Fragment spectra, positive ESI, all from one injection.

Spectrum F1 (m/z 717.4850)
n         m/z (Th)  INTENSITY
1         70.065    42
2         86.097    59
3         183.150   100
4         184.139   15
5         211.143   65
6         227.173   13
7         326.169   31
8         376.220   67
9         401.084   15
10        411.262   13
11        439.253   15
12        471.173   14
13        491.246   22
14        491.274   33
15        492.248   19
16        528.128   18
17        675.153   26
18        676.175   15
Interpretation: Fragments with one fitting formula: 86.097 C5H12N+, 70.065 C4H8N+. No formula scored well. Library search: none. RT 226 s.

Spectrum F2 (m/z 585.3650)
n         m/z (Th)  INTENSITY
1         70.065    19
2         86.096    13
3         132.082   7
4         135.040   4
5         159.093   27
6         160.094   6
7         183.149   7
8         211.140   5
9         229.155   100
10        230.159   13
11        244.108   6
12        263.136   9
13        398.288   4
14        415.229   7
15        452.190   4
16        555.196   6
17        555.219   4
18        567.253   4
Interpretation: Best ion formula, uncertain: C27H49N6O8+. The call may need more than this one scan. RT 226 s.
Annotated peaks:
m/z 398.288 C17H40N3O7+
m/z 263.136 C9H19N4O5+
m/z 244.108 C13H14N3O2+
m/z 229.155 C11H21N2O3+
m/z 211.140 C6H19N4O4+
m/z 183.149 C10H19N2O+
m/z 159.093 C10H11N2+
m/z 135.040 C3H7N2O4+
m/z 132.082 C9H10N+
m/z 86.096 C5H12N+
m/z 70.065 C4H8N+

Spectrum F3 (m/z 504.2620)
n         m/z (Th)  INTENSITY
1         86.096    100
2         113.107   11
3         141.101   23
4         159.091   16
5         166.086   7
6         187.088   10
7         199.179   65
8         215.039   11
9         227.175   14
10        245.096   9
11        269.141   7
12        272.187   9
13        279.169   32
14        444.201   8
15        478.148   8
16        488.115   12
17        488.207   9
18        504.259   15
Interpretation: Best ion formula, uncertain: C28H34N5O4+. RT 226 s.
Annotated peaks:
m/z 504.259 C28H34N5O4+ (precursor)
m/z 279.169 C13H21N5O2+•
m/z 269.141 C15H17N4O+
m/z 245.096 C18H13O+
m/z 187.088 C11H11N2O+
m/z 166.086 C9H12NO2+
m/z 113.107 C6H13N2+
m/z 86.096 C5H12N+

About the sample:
Species: Lecanicillium psalliotae
MS platform: Xevo TQ MS
Strain: H35
Medium: oats
Title: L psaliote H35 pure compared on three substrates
Keywords: Hyperparasite fungi
